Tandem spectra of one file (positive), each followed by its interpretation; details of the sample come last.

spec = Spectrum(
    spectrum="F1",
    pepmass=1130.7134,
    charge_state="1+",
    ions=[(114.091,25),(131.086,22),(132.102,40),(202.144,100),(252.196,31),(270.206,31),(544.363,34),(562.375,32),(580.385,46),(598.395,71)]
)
Small ions: 132.102 C6H14NO2+, 131.086 C10H11+, 114.091 C6H12NO+. Elutes at 6.7 min.

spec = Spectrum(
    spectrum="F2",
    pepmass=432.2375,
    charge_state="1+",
    ions=[(105.070,100,"C8H9+"),(106.073,6),(113.060,4,"C6H9O2+"),(119.085,3),(121.065,29,"C8H9O+"),(123.080,6,"C8H11O+"),(129.055,5,"C6H9O3+"),(135.080,3),(147.065,7,"C6H11O4+"),(267.122,4,"C14H19O5+")]
)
Best ion formula, uncertain: C24H34NO6+. Elutes at 5.9 min.
Structure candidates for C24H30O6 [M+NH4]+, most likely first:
  Cc1ccc(C2OC3COC(c4ccc(C(C)C)cc4)OC3C(C(O)CO)O2)cc1 (in silico), p=0.09
  CCc1ccc(C2OC3COC(c4ccc(CC)cc4)OC3C(C(O)CO)O2)cc1, p=0.03
  Cc1ccc(C2OCC3OC(c4ccc(C(C)C)cc4)OC(C(O)CO)C3O2)cc1 (in silico), p=0.03
  other, p=0.85

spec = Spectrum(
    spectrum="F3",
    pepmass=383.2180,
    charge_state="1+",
    ions=[(115.050,100,"C4H7N2O2+ from *N1CCC(=O)NC1=O"),(133.050,13,"C5H9O4+"),(137.132,6,"C10H17+ from *CC=C(C)CCC=C(C)C"),(157.061,5,"C6H9N2O3+"),(211.071,13,"C9H11N2O4+"),(229.082,5,"C9H13N2O5+ from *CC1OC(N2CCC(=O)NC2=O)C(O)C1O"),(240.991,6),(301.012,16),(319.022,39),(342.038,28)]
)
Likely JBIR-68, CC(C)=CCCC(C)=CCOCC1OC(N2CCC(=O)NC2=O)C(O)C1O (C19H30N2O6, [M+H]+). Class: Pyrimidine nucleosides. Elutes at 5.4 min.
Structure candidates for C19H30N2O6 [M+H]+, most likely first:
  JBIR-68, CC(C)=CCCC(C)=CCOCC1OC(N2CCC(=O)NC2=O)C(O)C1O, p=0.72
  other, p=0.28

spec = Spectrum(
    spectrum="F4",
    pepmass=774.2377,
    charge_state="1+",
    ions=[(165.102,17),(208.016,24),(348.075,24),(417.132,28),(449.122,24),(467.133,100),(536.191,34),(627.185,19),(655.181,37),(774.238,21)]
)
Small ions: 165.102 C9H13N2O+. Elutes at 5.1 min.

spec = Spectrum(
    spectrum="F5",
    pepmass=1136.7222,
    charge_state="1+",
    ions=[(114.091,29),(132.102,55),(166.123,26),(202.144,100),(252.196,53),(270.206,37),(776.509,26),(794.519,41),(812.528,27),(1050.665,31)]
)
Small ions: 166.123 C10H16NO+, 132.102 C6H14NO2+, 114.091 C6H12NO+. Elutes at 6.6 min.

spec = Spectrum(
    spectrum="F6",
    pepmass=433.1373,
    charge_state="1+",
    ions=[(101.060,11,"C5H9O2+"),(109.065,9,"C7H9O+"),(111.080,11,"C7H11O+"),(115.075,9,"C6H11O2+"),(121.101,9,"C9H13+"),(123.080,18,"C8H11O+"),(153.091,8,"C9H13O2+"),(169.086,10,"C9H13O3+"),(309.063,14,"C17H11NO5+•"),(433.137,100,"C22H22N2NaO6+ (precursor)")]
)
C22H22N2NaO6+; most likely C22H22N2O6 as [M+Na]+. No structure assigned. This ion alone may not settle the call. Elutes at 5.7 min.

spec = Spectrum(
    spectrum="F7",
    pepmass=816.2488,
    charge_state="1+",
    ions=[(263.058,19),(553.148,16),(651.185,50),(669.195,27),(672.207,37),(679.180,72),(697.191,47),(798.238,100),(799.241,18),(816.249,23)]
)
Losses from the precursor: H2O to 798.238. Elutes at 5.3 min.

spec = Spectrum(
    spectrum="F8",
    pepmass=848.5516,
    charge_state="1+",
    ions=[(114.091,42,"C6H12NO+"),(131.085,20,"C10H11+"),(132.102,61,"C6H14NO2+"),(184.133,24,"C10H18NO2+"),(202.144,100,"C10H20NO3+"),(252.196,42,"C15H26NO2+"),(270.206,25,"C15H28NO3+"),(368.243,34,"C20H34NO5+"),(776.513,19,"C47H70NO8+ (loss of H8O4)"),(794.519,24,"C47H72NO9+ (loss of 3 H2O)")]
)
C47H78NO12+; most likely C47H77NO12 as [M+H]+. No structure assigned. Elutes at 5.3 min.

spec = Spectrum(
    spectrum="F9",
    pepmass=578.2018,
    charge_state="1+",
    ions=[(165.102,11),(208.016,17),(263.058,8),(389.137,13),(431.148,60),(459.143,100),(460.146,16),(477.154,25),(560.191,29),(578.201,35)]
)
Candidate ion formulas, none certain: C23H36N3O12S+, score 0.11. Losses from the precursor: H2O to 560.191. Small ions: 165.102 C9H13N2O+. Elutes at 5.2 min.

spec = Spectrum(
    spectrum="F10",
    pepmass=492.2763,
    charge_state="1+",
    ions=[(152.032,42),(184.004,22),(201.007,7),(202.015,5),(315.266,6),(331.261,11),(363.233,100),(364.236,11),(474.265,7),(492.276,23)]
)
Candidate ion formulas, none certain: C25H43NNaO5S+, score 0.08. Losses from the precursor: C5H7NO3 to 363.233. Elutes at 6.3 min.

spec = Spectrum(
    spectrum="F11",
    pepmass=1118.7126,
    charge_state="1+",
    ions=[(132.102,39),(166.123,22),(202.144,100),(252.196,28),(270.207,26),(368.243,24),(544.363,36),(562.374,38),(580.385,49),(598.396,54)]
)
Small ions: 166.123 C10H16NO+, 132.102 C6H14NO2+. Elutes at 7.0 min.

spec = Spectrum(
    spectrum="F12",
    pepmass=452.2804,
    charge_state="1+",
    ions=[(109.101,23,"C8H13+"),(120.011,10,"C3H6NO2S+"),(123.117,8,"C9H15+"),(135.117,11,"C10H15+"),(138.022,8,"C3H8NO3S+"),(149.133,20,"C11H17+"),(162.022,100,"C5H8NO3S+"),(163.148,13,"C12H19+"),(177.164,8,"C13H21+"),(205.195,29,"C15H25+")]
)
[M+H]+ of C25H41NO4S; best candidate, uncertain: CC(=O)NC(CS(=O)CC=C(C)CCC=C(C)CCC=C(C)CCC=C(C)C)C(=O)O. Elutes at 6.3 min.
Structure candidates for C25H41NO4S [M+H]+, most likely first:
  CC(=O)NC(CS(=O)CC=C(C)CCC=C(C)CCC=C(C)CCC=C(C)C)C(=O)O, p=0.50
  other, p=0.50

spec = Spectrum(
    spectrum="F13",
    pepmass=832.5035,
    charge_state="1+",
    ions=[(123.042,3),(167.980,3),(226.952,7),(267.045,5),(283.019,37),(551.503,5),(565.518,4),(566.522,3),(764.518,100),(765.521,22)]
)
A weak lead: PI 32:1, C41H77O13P, [M+Na]+. What was isolated is the M+1 isotope of that ion. Elutes at 10.8 min.

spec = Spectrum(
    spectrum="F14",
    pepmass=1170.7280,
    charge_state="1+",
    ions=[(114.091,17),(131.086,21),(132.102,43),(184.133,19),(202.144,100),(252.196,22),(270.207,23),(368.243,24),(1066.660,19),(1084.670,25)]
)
Small ions: 132.102 C6H14NO2+, 131.086 C10H11+. Elutes at 6.1 min.

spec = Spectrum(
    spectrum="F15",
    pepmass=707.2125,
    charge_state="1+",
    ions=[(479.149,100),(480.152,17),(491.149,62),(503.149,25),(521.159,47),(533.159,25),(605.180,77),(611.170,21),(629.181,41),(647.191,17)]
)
Candidate ion formulas, none certain: C40H35O12+, score 0.53. The first would be C40H34O12 as [M+H]+. Assuming C40H35O12+: fragment formulas: 647.191 C38H31O10+, 629.181 C38H29O9+, 611.170 C38H27O8+, 605.180 C36H29O9+, 533.159 C33H25O7+, 521.159 C32H25O7+, 503.149 C32H23O6+, 491.149 C31H23O6+, 479.149 C30H23O6+. Losses from the precursor: C2H4O2 to 647.191. Elutes at 6.6 min.

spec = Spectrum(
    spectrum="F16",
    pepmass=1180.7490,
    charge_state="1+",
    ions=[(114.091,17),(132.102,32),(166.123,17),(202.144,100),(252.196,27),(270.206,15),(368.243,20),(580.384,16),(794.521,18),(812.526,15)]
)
Small ions: 166.123 C10H16NO+, 132.102 C6H14NO2+, 114.091 C6H12NO+. Elutes at 6.6 min.

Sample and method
Organism or sample type: Streptomyces sp.
MS platform: Q Exactive
Sample metadata: extract: methanol; method: C18 reversed phase, positive mode DDA, Q Exactive; material: culture extract; medium: ISP-2 agar; time: 14 days
Title: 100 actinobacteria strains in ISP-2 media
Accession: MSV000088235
